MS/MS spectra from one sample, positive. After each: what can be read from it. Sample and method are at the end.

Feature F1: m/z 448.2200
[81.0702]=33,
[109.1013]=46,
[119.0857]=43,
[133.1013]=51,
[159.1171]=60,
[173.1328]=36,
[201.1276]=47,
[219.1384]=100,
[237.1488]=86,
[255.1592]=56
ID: Small ions: 173.1328 C13H17+, 159.1171 C12H15+, 133.1013 C10H13+, 119.0857 C9H11+, 109.1013 C8H13+, 81.0702 C6H9+. Formula candidates: C20H34NO10+ (100% of fragment height). RT = 179 s

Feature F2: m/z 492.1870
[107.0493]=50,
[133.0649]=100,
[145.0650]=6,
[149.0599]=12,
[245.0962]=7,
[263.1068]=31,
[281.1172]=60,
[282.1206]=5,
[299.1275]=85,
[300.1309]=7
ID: Assigned ions: 299.1275 C18H19O4+, 281.1172 C18H17O3+, 133.0649 C9H9O+. [M+NH4]+ of C24H26O10; a weak lead is Enterolactone 3''-glucuronide, O=C1OCC(Cc2cccc(OC3OC(C(=O)O)C(O)C(O)C3O)c2)C1Cc1cccc(O)c1 or something close to it. Class: Lignan glycosides. Confidence 0.52. RT = 180 s.
Ranked candidates for C24H26O10 [M+NH4]+: Enterolactone 3''-glucuronide, O=C1OCC(Cc2cccc(OC3OC(C(=O)O)C(O)C(O)C3O)c2)C1Cc1cccc(O)c1 0.26; Enterolactone 3'-glucuronide, O=C1OCC(Cc2cccc(O)c2)C1Cc1cccc(OC2OC(C(=O)O)C(O)C(O)C2O)c1 0.24; none of these 0.50

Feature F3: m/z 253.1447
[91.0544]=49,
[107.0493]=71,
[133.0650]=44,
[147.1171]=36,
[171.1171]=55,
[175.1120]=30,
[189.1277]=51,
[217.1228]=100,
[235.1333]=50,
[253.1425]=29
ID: Losses from the precursor: H2O to 235.1333, 2 H2O to 217.1228, CH2O2 + H2O to 189.1277. Assigned ions: 217.1228 C14H17O2+, 189.1277 C13H17O+, 171.1171 C13H15+, 107.0493 C7H7O+. Tentatively the lipid FA 14:4;O2 (C14H20O4, [M+H]+). Confidence 0.53. RT = 179 s

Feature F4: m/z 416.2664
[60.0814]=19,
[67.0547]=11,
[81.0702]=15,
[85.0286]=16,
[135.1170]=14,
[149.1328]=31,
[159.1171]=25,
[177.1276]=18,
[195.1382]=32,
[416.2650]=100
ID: Likely formula C21H37NO7 ([M+H]+, ion C21H38NO7+). Class: Fatty Acyls. This scan alone may not settle the call. Confidence 0.87. RT = 188 s

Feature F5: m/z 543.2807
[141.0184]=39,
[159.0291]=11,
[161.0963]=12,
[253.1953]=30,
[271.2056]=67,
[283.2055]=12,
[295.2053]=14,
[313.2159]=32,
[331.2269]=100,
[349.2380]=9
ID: Peaks explained: 331.2269 C21H31O3+, 271.2056 C19H27O+. [M+H]+ of C27H42O11; a weak lead is Cortolone-3-glucuronide, CC12CC(OC3OC(C(=O)O)C(O)C(O)C3O)CCC1CCC1C2C(=O)CC2(C)C1CCC2(O)C(O)CO or something close to it. Class: Steroids and steroid derivatives. Confidence 0.50. RT = 186 s.
Ranked candidates for C27H42O11 [M+H]+: CC12CCC(OC3OC(C(=O)O)C(O)C(O)C3O)CC1CCC1C2C(=O)CC2(C)C1CCC2(O)C(O)CO 0.16; Cortolone-3-glucuronide, CC12CC(OC3OC(C(=O)O)C(O)C(O)C3O)CCC1CCC1C2C(=O)CC2(C)C1CCC2(O)C(O)CO 0.07; CC12CCC(O)CC1CCC1C2C(O)CC2(C)C1CCC2(O)C(=O)COC1OC(C(=O)O)C(O)C(O)C1O 0.04; none of these 0.73

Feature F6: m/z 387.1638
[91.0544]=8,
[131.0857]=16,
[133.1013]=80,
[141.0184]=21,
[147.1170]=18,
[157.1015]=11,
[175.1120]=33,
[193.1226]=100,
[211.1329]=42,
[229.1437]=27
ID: Losses from the precursor: C6H8O6 to 211.1329. Best ion formula, uncertain: C16H28NaO9+. Another ion of the same compound would help confirm this. Confidence 0.74. RT = 186 s

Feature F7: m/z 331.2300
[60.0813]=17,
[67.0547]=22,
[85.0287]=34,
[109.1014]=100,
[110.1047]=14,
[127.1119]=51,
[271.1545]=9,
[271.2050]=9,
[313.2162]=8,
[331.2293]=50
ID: Small ions: 109.1014 C8H13+, 85.0287 C4H5O2+, 67.0547 C5H7+, 60.0813 C3H10N+. Commonly read as 85.0287 (the acylcarnitine marker), though other structures fit. RT = 181 s

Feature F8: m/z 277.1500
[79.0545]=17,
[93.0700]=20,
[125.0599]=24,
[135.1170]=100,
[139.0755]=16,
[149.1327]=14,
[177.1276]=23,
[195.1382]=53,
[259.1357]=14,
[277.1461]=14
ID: No annotation. RT = 186 s

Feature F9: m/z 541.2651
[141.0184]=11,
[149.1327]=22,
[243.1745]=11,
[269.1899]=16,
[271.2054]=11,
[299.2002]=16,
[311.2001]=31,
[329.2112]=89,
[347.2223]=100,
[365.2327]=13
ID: Losses from the precursor: C6H8O6 to 365.2327. Assigned ions: 347.2223 C21H31O4+, 329.2112 C21H29O3+, 311.2001 C21H27O2+, 299.2002 C20H27O2+, 269.1899 C19H25O+, 149.1327 C11H17+. [M+H]+ of C27H40O11; a weak lead is CC12CCC(OC3OC(C(=O)O)C(O)C(O)C3O)CC1CCC1C2C(=O)CC2(C)C1CCC2(O)C(=O)CO or something close to it. Confidence 0.52. RT = 193 s.
Ranked candidates for C27H40O11 [M+H]+: CC12CCC(OC3OC(C(=O)O)C(O)C(O)C3O)CC1CCC1C2C(=O)CC2(C)C1CCC2(O)C(=O)CO 0.33; CC12CCC(O)CC1CCC1C2C(=O)CC2(C)C1CCC2(O)C(=O)COC1OC(C(=O)O)C(O)C(O)C1O 0.23; none of these 0.44

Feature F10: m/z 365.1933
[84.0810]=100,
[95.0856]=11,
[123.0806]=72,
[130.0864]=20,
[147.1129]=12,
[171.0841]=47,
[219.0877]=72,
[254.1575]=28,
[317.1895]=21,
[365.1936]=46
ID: Losses from the precursor: CH4S to 317.1895. Fragment formulas: 123.0806 C8H11O+, 84.0810 C5H10N+. Likely formula C16H32N2O3S2 ([M+H]+, ion C16H33N2O3S2+). Class: Carboxylic acids and derivatives. Confidence 0.78. RT = 179 s.
Ranked candidates for C16H32N2O3S2 [M+H]+: CSCCC(CCCCC(=O)NCCCCC(N)C(=O)O)SC (in silico) 0.18; none of these 0.82

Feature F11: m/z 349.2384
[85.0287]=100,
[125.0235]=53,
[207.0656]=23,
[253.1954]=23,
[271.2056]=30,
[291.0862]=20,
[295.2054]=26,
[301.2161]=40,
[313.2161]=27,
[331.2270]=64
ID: Losses from the precursor: H2O to 331.2270, 2 H2O to 313.2161. [M+H]+ of C21H32O4; probably Alfadolone, CC12CC(=O)C3C(CCC4CC(O)CCC43C)C1CCC2C(=O)CO or a near isomer. Confidence 0.81. RT = 181 s.
Ranked candidates for C21H32O4 [M+H]+: Alfadolone, CC12CC(=O)C3C(CCC4CC(O)CCC43C)C1CCC2C(=O)CO 0.44; CC(=O)C1(O)CCC2C3CCC4CC(O)CCC4(C)C3C(=O)CC21C 0.21; CC(=O)C1CCC2C3CCC4CC(O)C(O)CC4(C)C3C(=O)CC12C 0.04; none of these 0.31

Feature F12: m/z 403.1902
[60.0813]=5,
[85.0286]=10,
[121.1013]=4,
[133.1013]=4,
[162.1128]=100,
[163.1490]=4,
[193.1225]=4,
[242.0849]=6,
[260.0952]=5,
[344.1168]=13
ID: Losses from the precursor: C3H9N to 344.1168. Small ions: 85.0286 C4H5O2+, 60.0813 C3H10N+. Formula candidates: C18H31N2O6S+ (96% of fragment height). RT = 187 s

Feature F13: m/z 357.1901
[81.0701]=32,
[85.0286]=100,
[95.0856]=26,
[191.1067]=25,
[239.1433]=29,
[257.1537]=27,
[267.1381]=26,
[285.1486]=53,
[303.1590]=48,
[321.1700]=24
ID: Losses from the precursor: 2 H2O to 321.1700, 3 H2O to 303.1590. Best ion formula, uncertain: C18H29O7+. Another ion of the same compound would help confirm this. Confidence 0.66. RT = 194 s

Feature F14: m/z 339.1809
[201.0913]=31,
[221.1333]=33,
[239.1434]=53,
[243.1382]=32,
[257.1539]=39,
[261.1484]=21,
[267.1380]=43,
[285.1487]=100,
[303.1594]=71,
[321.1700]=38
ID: Losses from the precursor: H2O to 321.1700, 2 H2O to 303.1594, 3 H2O to 285.1487. Fragments: 303.1594 C18H23O4+, 285.1487 C18H21O3+, 267.1380 C18H19O2+, 239.1434 C17H19O+. Likely formula C18H26O6 ([M+H]+, ion C18H27O6+). Confidence 0.89. RT = 193 s

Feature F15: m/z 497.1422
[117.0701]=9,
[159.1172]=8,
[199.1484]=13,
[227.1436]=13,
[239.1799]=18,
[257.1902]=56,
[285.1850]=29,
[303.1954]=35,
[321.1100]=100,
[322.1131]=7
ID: Losses from the precursor: C6H8O6 to 321.1100. Likely formula C24H26O10 ([M+Na]+, ion C24H26NaO10+). This scan alone may not settle the call. Confidence 0.80. RT = 182 s

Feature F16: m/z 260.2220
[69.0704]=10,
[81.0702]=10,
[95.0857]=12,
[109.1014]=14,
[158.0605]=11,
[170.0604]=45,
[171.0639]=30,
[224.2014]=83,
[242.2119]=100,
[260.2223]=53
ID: Losses from the precursor: H2O to 242.2119, 2 H2O to 224.2014. Peaks explained: 242.2119 C14H28NO2+, 224.2014 C14H26NO+, 109.1014 C8H13+, 95.0857 C7H11+, 81.0702 C6H9+, 69.0704 C5H9+. Likely formula C14H29NO3 ([M+H]+, ion C14H30NO3+). Confidence 0.86. RT = 182 s

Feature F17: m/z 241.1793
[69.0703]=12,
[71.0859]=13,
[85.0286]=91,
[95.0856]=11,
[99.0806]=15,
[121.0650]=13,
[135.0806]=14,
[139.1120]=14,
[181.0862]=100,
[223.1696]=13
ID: Losses from the precursor: H2O to 223.1696. Assigned ions: 99.0806 C6H11O+, 85.0286 C4H5O2+. The ion is C14H25O3+. Confidence 0.98. RT = 193 s

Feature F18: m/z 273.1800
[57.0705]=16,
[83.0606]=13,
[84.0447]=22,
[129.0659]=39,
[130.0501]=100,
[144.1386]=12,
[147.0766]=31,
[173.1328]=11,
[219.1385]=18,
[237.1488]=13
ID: Losses from the precursor: C5H7NO3 to 144.1386. [M+H]+ of C13H24N2O4; probably N-octanoylglutamine, CCCCCCCC(=O)NC(CCC(N)=O)C(=O)O or a near isomer. Class: Carboxylic acids and derivatives. This scan alone may not settle the call. Confidence 0.71. RT = 189 s.
Ranked candidates for C13H24N2O4 [M+H]+: N-octanoylglutamine, CCCCCCCC(=O)NC(CCC(N)=O)C(=O)O 0.35; none of these 0.65

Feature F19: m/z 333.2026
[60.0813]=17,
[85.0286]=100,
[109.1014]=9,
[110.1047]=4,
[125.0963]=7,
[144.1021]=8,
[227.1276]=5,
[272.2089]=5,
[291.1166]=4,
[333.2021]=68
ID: Fragments: 85.0286 C4H5O2+, 60.0813 C3H10N+. Best ion formula, uncertain: C15H29N2O6+. Confidence 0.67. RT = 186 s

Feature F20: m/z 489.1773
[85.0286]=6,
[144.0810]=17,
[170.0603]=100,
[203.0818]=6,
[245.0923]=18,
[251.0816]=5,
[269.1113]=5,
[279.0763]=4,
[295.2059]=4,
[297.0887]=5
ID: Best ion formula, uncertain: C26H25N4O6+. Class: Carboxylic acids and derivatives. Confidence 0.81. RT = 183 s

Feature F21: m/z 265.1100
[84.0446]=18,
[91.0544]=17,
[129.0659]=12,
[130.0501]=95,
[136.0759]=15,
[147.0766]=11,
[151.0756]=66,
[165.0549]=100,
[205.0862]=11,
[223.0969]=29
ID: The ion is C11H21O5S+. Another ion of the same compound would help confirm this. RT = 188 s

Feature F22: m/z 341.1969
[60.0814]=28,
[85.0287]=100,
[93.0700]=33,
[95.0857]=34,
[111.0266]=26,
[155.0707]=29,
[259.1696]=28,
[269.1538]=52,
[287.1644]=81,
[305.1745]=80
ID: Losses from the precursor: 2 H2O to 305.1745, 3 H2O to 287.1644. Fragments: 287.1644 C18H23O3+, 85.0287 C4H5O2+. Likely formula C18H28O6 ([M+H]+, ion C18H29O6+). Confidence 0.74. RT = 188 s

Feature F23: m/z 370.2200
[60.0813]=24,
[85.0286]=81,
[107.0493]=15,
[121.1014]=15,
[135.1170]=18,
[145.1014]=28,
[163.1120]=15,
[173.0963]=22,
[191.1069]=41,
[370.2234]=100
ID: Peaks explained: 191.1069 C12H15O2+, 173.0963 C12H13O+, 145.1014 C11H13+, 135.1170 C10H15+, 85.0286 C4H5O2+, 60.0813 C3H10N+. Tentatively the lipid CAR 12:3;O2 (C19H31NO6, [M+H]+). Confidence 0.51. RT = 179 s

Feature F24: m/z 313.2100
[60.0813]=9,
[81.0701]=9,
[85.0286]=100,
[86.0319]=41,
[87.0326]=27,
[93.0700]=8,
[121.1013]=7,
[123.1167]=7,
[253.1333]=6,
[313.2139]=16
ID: Small ions: 93.0700 C7H9+, 85.0286 C4H5O2+, 81.0701 C6H9+, 60.0813 C3H10N+. Commonly read as 85.0286 (the acylcarnitine marker), though other structures fit. RT = 191 s

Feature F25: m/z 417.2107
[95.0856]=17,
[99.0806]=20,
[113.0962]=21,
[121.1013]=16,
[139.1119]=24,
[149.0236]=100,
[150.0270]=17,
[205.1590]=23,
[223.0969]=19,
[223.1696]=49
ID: Fragments: 223.1696 C14H23O2+, 149.0236 C8H5O3+, 139.1119 C9H15O+. Best ion formula, uncertain: C20H33O9+. Confidence 0.81. RT = 194 s

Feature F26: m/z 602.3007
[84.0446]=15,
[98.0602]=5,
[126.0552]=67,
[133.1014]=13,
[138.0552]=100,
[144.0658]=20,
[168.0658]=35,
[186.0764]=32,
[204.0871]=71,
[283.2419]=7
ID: Best ion formula, uncertain: C29H48NO10S+. Confidence 0.61. RT = 181 s

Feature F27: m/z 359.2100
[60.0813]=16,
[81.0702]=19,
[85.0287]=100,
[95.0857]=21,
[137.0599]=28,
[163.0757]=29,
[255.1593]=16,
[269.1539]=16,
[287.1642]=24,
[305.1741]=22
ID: Small ions: 95.0857 C7H11+, 85.0287 C4H5O2+, 81.0702 C6H9+, 60.0813 C3H10N+. Commonly read as 85.0287 (the acylcarnitine marker), though other structures fit. RT = 188 s

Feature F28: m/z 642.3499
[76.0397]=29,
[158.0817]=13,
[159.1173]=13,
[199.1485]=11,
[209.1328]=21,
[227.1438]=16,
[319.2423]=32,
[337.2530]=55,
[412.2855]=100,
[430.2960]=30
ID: Fragment formulas: 412.2855 C26H38NO3+, 337.2530 C24H33O+, 319.2423 C24H31+. [M+H]+ of C32H51NO12; a weak lead is CC(CCC(=O)NCC(=O)O)C1CCC2C3C(O)CC4CC(OC5OC(C(=O)O)C(O)C(O)C5O)CCC4(C)C3CC(O)C12C or something close to it. Class: Steroids and steroid derivatives. Confidence 0.52. RT = 179 s.
Ranked candidates for C32H51NO12 [M+H]+: CC(CCC(=O)NCC(=O)O)C1CCC2C3C(O)CC4CC(OC5OC(C(=O)O)C(O)C(O)C5O)CCC4(C)C3CC(O)C12C 0.13; CC(CCC(=O)NCC(=O)O)C1CCC2C3CCC4CC(OC5OC(C(=O)O)C(O)C(O)C5O)CC(O)C4(C)C3CC(O)C12C 0.04; CC(CCC(=O)NCC(=O)O)C1CCC2C3C(O)CC4CC(O)CCC4(C)C3CC(OC3OC(C(=O)O)C(O)C(O)C3O)C12C (in silico) 0.03; none of these 0.80

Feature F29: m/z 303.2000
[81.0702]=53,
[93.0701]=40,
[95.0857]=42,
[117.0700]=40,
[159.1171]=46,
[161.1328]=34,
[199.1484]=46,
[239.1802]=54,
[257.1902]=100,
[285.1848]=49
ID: Small ions: 95.0857 C7H11+, 93.0701 C7H9+, 81.0702 C6H9+. RT = 183 s

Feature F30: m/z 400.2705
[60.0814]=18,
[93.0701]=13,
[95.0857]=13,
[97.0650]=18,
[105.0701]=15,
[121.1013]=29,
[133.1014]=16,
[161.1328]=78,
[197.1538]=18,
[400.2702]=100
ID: Fragments: 161.1328 C12H17+, 121.1013 C9H13+. Tentatively the lipid CAR 14:2;O2 (C21H37NO6, [M+H]+). Confidence 0.59. RT = 187 s

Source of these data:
Source: Homo sapiens
Instrument: Q Exactive
Run details: clinical group: healthy; method: C18 positive ESI, Q Exactive; extract: methanol; material: urine
Title: Amerindians UrbanizationGradient
